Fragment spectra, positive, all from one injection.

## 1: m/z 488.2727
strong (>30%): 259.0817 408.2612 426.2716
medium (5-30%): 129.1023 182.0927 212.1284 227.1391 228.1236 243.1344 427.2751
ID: No annotation. Retention time: 198 s.

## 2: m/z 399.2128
strong (>30%): 156.1021 [C8H14NO2+] 171.0654 [C8H11O4+] 202.1076 [C9H16NO4+ loss of C10H15NO3] 212.0919 [C10H14NO4+ loss of C9H17NO3] 229.1550 [C11H21N2O3+ loss of C8H10O4] 240.1233 [C12H18NO4+ loss of C7H13NO3] 300.1234 [C17H18NO4+ loss of C2H13NO3] 325.1761 [C16H25N2O5+ loss of C3H6O2] 336.1441 [C17H22NO6+ loss of C2H9NO] 399.2132 [C19H31N2O7+ (precursor)]
ID: Likely formula C19H30N2O7 ([M+H]+, ion C19H31N2O7+). Retention time: 184 s.

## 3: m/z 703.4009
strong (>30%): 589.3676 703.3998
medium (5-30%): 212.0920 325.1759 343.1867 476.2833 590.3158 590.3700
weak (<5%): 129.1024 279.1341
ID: Not annotated. Retention time: 182 s.

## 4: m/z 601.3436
strong (>30%): 261.1601 [C15H21N2O2+] 289.1551 [C16H21N2O3+] 291.1707 [C16H23N2O3+] 309.1812 [C16H25N2O4+] 319.1657 [C17H23N2O4+] 326.2079 [C16H28N3O4+] 337.1761 [C17H25N2O5+] 517.3026 547.3132 [C28H43N4O7+ loss of 3 H2O] 565.3240 [C28H45N4O8+ loss of 2 H2O]
ID: Likely formula C28H48N4O10 ([M+H]+, ion C28H49N4O10+). Retention time: 193 s.

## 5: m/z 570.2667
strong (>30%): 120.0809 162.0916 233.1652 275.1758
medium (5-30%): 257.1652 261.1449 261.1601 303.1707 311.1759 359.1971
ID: Ranked ion formulas (unconfirmed): C26H40N3O11+ 0.14. Retention time: 202 s.

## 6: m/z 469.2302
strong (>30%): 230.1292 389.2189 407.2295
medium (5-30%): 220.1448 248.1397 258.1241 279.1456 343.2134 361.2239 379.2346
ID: Ranked ion formulas (unconfirmed): C21H33N4O8+ 0.13. Retention time: 187 s.

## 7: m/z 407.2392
strong (>30%): 128.1070 [C7H14NO+] 287.1968 [C14H27N2O4+ loss of C4H8O4] 323.1968 [C17H27N2O4+ loss of CH8O4]
medium (5-30%): 174.1126 [C8H16NO3+] 210.1126 [C11H16NO3+ loss of C7H19NO5] 241.1913 [C13H25N2O2+ loss of C5H10O6] 245.1862 [C12H25N2O3+ loss of C6H10O5] 288.2002 353.2074 [C18H29N2O5+ loss of 3 H2O] 371.2180 [C18H31N2O6+ loss of 2 H2O]
ID: Likely formula C18H34N2O8 ([M+H]+, ion C18H35N2O8+). Retention time: 185 s.

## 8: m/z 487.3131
strong (>30%): 129.1023 147.1129 [C6H15N2O2+] 225.1237 [C11H17N2O3+] 228.1233 [C11H18NO4+] 243.1343 [C11H19N2O4+] 260.1972 [C12H26N3O3+] 356.2183 [C17H30N3O5+ loss of C6H13NO2] 487.3132 [C23H43N4O7+ (precursor)]
medium (5-30%): 245.1863 [C12H25N2O3+] 426.2715 [C22H38N2O6+•]
ID: Likely formula C23H42N4O7 ([M+H]+, ion C23H43N4O7+). Retention time: 203 s.

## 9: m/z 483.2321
strong (>30%): 189.0760 [C8H13O5+] 306.1340 [C16H20NO5+ loss of C7H15NO4]
medium (5-30%): 115.0391 [C5H7O3+] 136.0759 [C8H10NO+] 182.1178 [C10H16NO2+] 232.0972 [C13H14NO3+] 256.1547 [C13H22NO4+] 260.0921 [C14H14NO4+] 324.1440 [C16H22NO6+ loss of C7H13NO3] 345.1812 [C19H25N2O4+ loss of C4H10O5]
ID: Likely formula C23H34N2O9 ([M+H]+, ion C23H35N2O9+). Retention time: 197 s.

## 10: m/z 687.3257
strong (>30%): 263.1394 [C14H19N2O3+] 313.1550 [C18H21N2O3+] 341.1501 [C19H21N2O4+] 343.1658 [C19H23N2O4+] 361.1763 [C19H25N2O5+]
medium (5-30%): 216.1234 [C10H18NO4+] 315.1707 [C18H23N2O3+] 371.1607 [C20H23N2O5+] 379.1868 [C19H27N2O6+] 389.1711 [C20H25N2O6+]
ID: Likely formula C34H46N4O11 ([M+H]+, ion C34H47N4O11+). Likely class: Carboxylic acids and derivatives. Retention time: 188 s.

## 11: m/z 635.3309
strong (>30%): 599.3087 [C31H43N4O8+ loss of 2 H2O]
medium (5-30%): 183.1495 [C10H19N2O+] 196.0972 [C10H14NO3+] 211.1445 [C11H19N2O2+] 214.1079 [C10H16NO4+] 232.1184 [C10H18NO5+] 358.1982 [C16H28N3O6+] 473.2769 [C25H37N4O5+ loss of C6H10O5] 600.3118
weak (<5%): 129.1024
ID: Ion formula probably C31H47N4O10+. Retention time: 191 s.

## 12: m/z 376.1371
strong (>30%): 120.0809 166.0865 [C9H12NO2+] 262.1053 [C12H17NNaO4+ loss of C5H6O3] 376.1373 [C17H23NNaO7+ (precursor)]
medium (5-30%): 183.1131 183.1494 217.1339 229.0686 [C8H14NaO6+ loss of C9H9NO] 229.1550 359.1609
ID: Likely formula C17H23NO7 ([M+Na]+, ion C17H23NNaO7+). Likely class: Carboxylic acids and derivatives. A better scan would help confirm this. Retention time: 191 s.

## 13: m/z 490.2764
strong (>30%): 116.0707 [C5H10NO2+] 227.1757 [C12H23N2O2+] 255.1706 [C13H23N2O3+]
medium (5-30%): 128.1071 [C7H14NO+] 185.1651 [C10H21N2O+] 229.1550 [C11H21N2O3+] 247.1292 [C10H19N2O5+] 248.1496 [C11H22NO5+] 311.1969 [C16H27N2O4+ loss of C6H13NO5] 359.1606 [C19H23N2O5+ loss of C3H17NO4]
ID: Ion formula probably C22H40N3O9+. Another ion of the same compound would help confirm this. Retention time: 185 s.

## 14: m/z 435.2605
strong (>30%): 167.1545 [C10H19N2+] 195.1494 [C11H19N2O+] 223.1445 [C12H19N2O2+] 225.1237 [C11H17N2O3+] 261.1350 [C13H17N4O2+ loss of C9H18O3]
medium (5-30%): 120.0809 128.0707 [C6H10NO2+] 198.0915 [C13H12NO+] 214.0865 [C13H12NO2+] 260.0922 [C14H14NO4+ loss of C8H21N3O]
ID: Likely formula C22H34N4O5 ([M+H]+, ion C22H35N4O5+). Retention time: 182 s.

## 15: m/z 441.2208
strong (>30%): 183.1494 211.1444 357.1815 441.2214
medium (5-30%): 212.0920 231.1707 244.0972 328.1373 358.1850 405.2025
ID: Unassigned. Retention time: 194 s.

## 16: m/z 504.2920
strong (>30%): 112.0758 [C6H10NO+] 211.1443 [C11H19N2O2+] 214.0713 [C9H12NO5+] 217.1550 [C10H21N2O3+] 225.1601 [C12H21N2O2+] 229.1550 [C11H21N2O3+] 242.0662 [C10H12NO6+] 242.1389 [C12H20NO4+] 420.2498 [C22H34N3O5+ loss of CH8O4] 468.2711 [C23H38N3O7+ loss of 2 H2O]
ID: Likely formula C23H41N3O9 ([M+H]+, ion C23H42N3O9+). Retention time: 190 s.

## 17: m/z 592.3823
strong (>30%): 251.1506 [C12H19N4O2+] 364.2348 [C18H30N5O3+]
medium (5-30%): 229.1551 [C11H21N2O3+] 234.1240 [C12H16N3O2+] 342.2393 346.2244 [C18H28N5O2+] 365.2381
weak (<5%): 110.0714 [C5H8N3+] 166.0614 [C7H8N3O2+] 252.1546
ID: [M+H]+ of C29H49N7O6; a weak lead is CCC(C)C(NC(=O)C1CCCN1C(=O)C(Cc1cnc[nH]1)NC(=O)C(CC(C)C)NC(=O)C(N)CC(C)C)C(=O)O or something close to it. Likely class: Polypeptides. Retention time: 195 s.

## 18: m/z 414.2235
strong (>30%): 325.1763 [C16H25N2O5+ loss of C3H7NO2]
medium (5-30%): 120.0809 132.1021 [C6H14NO2+] 140.0707 [C7H10NO2+] 186.0764 [C8H12NO4+] 212.0920 [C10H14NO4+] 229.1551 [C11H21N2O3+ loss of C8H11NO4] 254.1027 [C12H16NO5+ loss of C7H16N2O2] 270.1340 [C13H20NO5+ loss of C6H12N2O2] 326.1797
ID: Ion formula probably C19H32N3O7+. Retention time: 191 s.

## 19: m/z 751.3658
strong (>30%): 166.0865 [C9H12NO2+] 263.1394 [C14H19N2O3+] 266.1503 [C13H20N3O3+] 284.1610 [C13H22N3O4+] 326.1713 [C15H24N3O5+] 465.2353 [C22H33N4O7+] 489.2349 [C24H33N4O7+]
medium (5-30%): 197.1287 [C10H17N2O2+] 261.1235 [C14H17N2O3+] 264.1427
ID: [M+H]+ of C38H50N6O10; a weak lead is CC(C)C(NC(=O)C1CCCN1C(=O)C(N)Cc1ccc(O)cc1)C(=O)NC(CCC(=O)O)C(=O)N1CCCC1C(=O)NC(Cc1ccccc1)C(=O)O or something close to it. Likely class: Carboxylic acids and derivatives. Retention time: 200 s.
Candidates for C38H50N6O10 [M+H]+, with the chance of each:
- 0.22 CC(C)C(NC(=O)C1CCCN1C(=O)C(N)Cc1ccc(O)cc1)C(=O)NC(CCC(=O)O)C(=O)N1CCCC1C(=O)NC(Cc1ccccc1)C(=O)O
- 0.05 CC(C)C(NC(=O)C(N)Cc1ccc(O)cc1)C(=O)N1CCCC1C(=O)NC(CCC(=O)O)C(=O)N1CCCC1C(=O)NC(Cc1ccccc1)C(=O)O
- 0.73 other

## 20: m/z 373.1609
strong (>30%): 132.1021 [C6H14NO2+] 213.1236 [C10H17N2O3+ loss of C6H8O5] 215.1393 [C10H19N2O3+ loss of C6H6O5] 241.0821 [C10H13N2O5+ loss of C6H12O3] 283.1293 [C13H19N2O5+ loss of C3H6O3] 309.1451 [C15H21N2O5+ loss of CH2O2 + H2O] 327.1553 [C15H23N2O6+ loss of CH2O2]
medium (5-30%): 196.0606 [C9H10NO4+ loss of C7H15NO4] 214.0712 [C9H12NO5+ loss of C7H13NO3] 241.1185 [C11H17N2O4+ loss of C5H8O4]
ID: Likely formula C16H24N2O8 ([M+H]+, ion C16H25N2O8+). Retention time: 187 s.

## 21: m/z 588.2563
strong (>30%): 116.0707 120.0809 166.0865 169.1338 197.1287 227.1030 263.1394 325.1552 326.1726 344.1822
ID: By mass alone: 169.1338 C9H17N2O+, 116.0707 C5H10NO2+. Retention time: 186 s.

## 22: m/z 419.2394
strong (>30%): 189.0759 [C8H13O5+] 242.1389 [C12H20NO4+ loss of C7H15NO4]
medium (5-30%): 168.1021 [C9H14NO2+] 182.1178 [C10H16NO2+] 256.1546 [C13H22NO4+ loss of C6H13NO4] 260.1495 [C12H22NO5+ loss of C7H13NO3] 288.1444 [C13H22NO6+ loss of C6H13NO2] 327.1918 [C16H27N2O5+ loss of C3H8O3]
weak (<5%): 115.0391 [C5H7O3+] 302.1601 [C14H24NO6+ loss of C5H11NO2]
ID: Ion formula probably C19H35N2O8+. Retention time: 199 s.

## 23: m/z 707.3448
strong (>30%): 213.1237 [C10H17N2O3+] 348.1593
medium (5-30%): 186.1128 [C9H16NO3+] 200.1284 [C10H18NO3+] 214.1078 [C10H16NO4+] 228.1235 [C11H18NO4+] 245.1288 [C14H17N2O2+] 267.1165 295.1118 360.1920
ID: Likely formula C33H50N6O9S ([M+H]+, ion C33H51N6O9S+). Likely class: Polypeptides. Retention time: 200 s.
Candidates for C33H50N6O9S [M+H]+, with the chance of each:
- 0.11 CC(C)C(NC(=O)C(N)C(C)O)C(=O)NC(CCS(C)=O)C(=O)NC(Cc1ccccc1)C(=O)N1CCCC1C(=O)N1CCCC1C(=O)O (in silico)
- 0.89 other

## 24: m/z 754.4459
strong (>30%): 103.0391 [C4H7O3+] 133.0861 [C6H13O3+] 367.1845
medium (5-30%): 110.0715 120.0808 129.1024 213.1231 229.1551 410.1704 544.2796
ID: Ion formula probably C32H68NO18+. A better scan would help confirm this. Retention time: 201 s.

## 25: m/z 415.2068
strong (>30%): 270.1340 [C13H20NO5+ loss of C6H11NO3]
medium (5-30%): 188.0708 [C11H10NO2+] 202.0712 [C8H12NO5+] 238.1077 [C12H16NO4+ loss of C7H15NO4] 255.1706 [C13H23N2O3+ loss of C6H8O5] 256.1183 [C12H18NO5+ loss of C7H13NO3] 288.1023 325.1761 [C16H25N2O5+ loss of C3H6O3] 334.1077 351.1918 [C18H27N2O5+ loss of CH2O2 + H2O]
ID: Likely formula C19H30N2O8 ([M+H]+, ion C19H31N2O8+). Retention time: 202 s.

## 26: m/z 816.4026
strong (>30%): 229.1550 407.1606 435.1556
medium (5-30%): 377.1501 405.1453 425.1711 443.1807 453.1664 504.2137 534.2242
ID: Unassigned. Retention time: 198 s.

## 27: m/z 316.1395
strong (>30%): 132.1021 [C6H14NO2+ loss of C8H8O5] 156.0657 [C7H10NO3+ loss of C7H12O4] 183.0767 184.0607 [C8H10NO4+ loss of C6H12O3] 252.1234 [C13H18NO4+ loss of CH2O2 + H2O] 270.1340 [C13H20NO5+ loss of CH2O2]
medium (5-30%): 139.0391 [C7H7O3+ loss of C7H15NO4] 167.0341 [C8H7O4+ loss of C6H15NO3] 184.0800 298.1290 [C14H20NO6+ loss of H2O]
ID: Likely formula C14H21NO7 ([M+H]+, ion C14H22NO7+). Likely class: Carboxylic acids and derivatives. Retention time: 180 s.

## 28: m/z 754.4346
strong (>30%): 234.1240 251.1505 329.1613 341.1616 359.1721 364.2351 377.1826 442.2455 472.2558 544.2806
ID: Unknown. Retention time: 196 s.

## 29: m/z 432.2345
strong (>30%): 183.0767 [C8H11N2O3+] 184.0607 [C8H10NO4+] 202.0713 [C8H12NO5+] 214.1077 [C10H16NO4+] 231.1707 [C11H23N2O3+] 283.1293 [C13H19N2O5+ loss of C6H15NO3]
medium (5-30%): 132.1020 [C6H14NO2+] 168.1022 [C9H14NO2+] 255.1344 [C12H19N2O4+ loss of C7H15NO4] 334.1079
ID: Likely formula C19H33N3O8 ([M+H]+, ion C19H34N3O8+). Retention time: 186 s.

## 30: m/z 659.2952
strong (>30%): 104.0529 [C4H10NS+] 136.0759 [C8H10NO+] 201.1236 [C9H17N2O3+] 215.1394 [C10H19N2O3+] 243.1343 [C11H19N2O4+] 297.1271 299.1606 [C14H23N2O5+]
medium (5-30%): 110.0713 [C5H8N3+] 173.1288 [C8H17N2O2+] 327.1552 [C15H23N2O6+]
ID: Likely formula C29H46N4O11S ([M+H]+, ion C29H47N4O11S+). Retention time: 201 s.

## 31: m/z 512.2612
strong (>30%): 120.0810 156.1023 [C8H14NO2+] 158.1178 [C8H16NO2+] 191.1181 [C11H15N2O+] 219.1132 [C12H15N2O2+] 233.1289 [C13H17N2O2+] 279.1708 [C15H23N2O3+] 326.2080 [C16H28N3O4+ loss of C8H10O5] 399.2357 [C19H33N3O6+•]
medium (5-30%): 317.1502 [C17H21N2O4+ loss of C7H17NO5]
ID: Likely formula C24H37N3O9 ([M+H]+, ion C24H38N3O9+). Retention time: 187 s.

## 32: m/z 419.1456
strong (>30%): 166.0865 [C9H12NO2+] 210.0764 [C10H12NO4+]
medium (5-30%): 120.0809 189.0760 [C8H13O5+] 211.0799 216.1022 [C13H14NO2+] 244.0973 [C14H14NO3+ loss of C6H9NO5] 256.1547 373.1393 [C19H21N2O6+ loss of CH2O2] 375.1556 [C19H23N2O6+ loss of CO2]
ID: Ion formula probably C20H23N2O8+. Retention time: 181 s.

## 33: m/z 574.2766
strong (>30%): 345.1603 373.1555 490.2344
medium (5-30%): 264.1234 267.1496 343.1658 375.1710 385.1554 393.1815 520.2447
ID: Likely formula C29H39N3O9 ([M+H]+, ion C29H40N3O9+). Retention time: 189 s.

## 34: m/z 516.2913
strong (>30%): 189.0759 [C8H13O5+] 239.1029 [C11H15N2O4+] 286.1288 [C13H20NO6+] 302.1602 [C14H24NO6+] 381.2026 [C19H29N2O6+ loss of C5H13NO3]
medium (5-30%): 116.0707 [C5H10NO2+] 212.0919 [C10H14NO4+] 215.1393 [C10H19N2O3+] 256.1547 [C13H22NO4+] 353.2072 [C18H29N2O5+ loss of C6H13NO4]
ID: Ion formula probably C24H42N3O9+. A better scan would help confirm this. Retention time: 200 s.

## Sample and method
Organism: Methylibium sp. YR605
Acquired on: Q Exactive
Strain: Methylibium sp. YR605
Method: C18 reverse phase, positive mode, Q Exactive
Medium: R2A
Extract: methanol-water (1:1)
Material: culture supernatant
Dataset: Populus trees 153 microbial isolates
Tags: Populus tree, Plant-microbiome
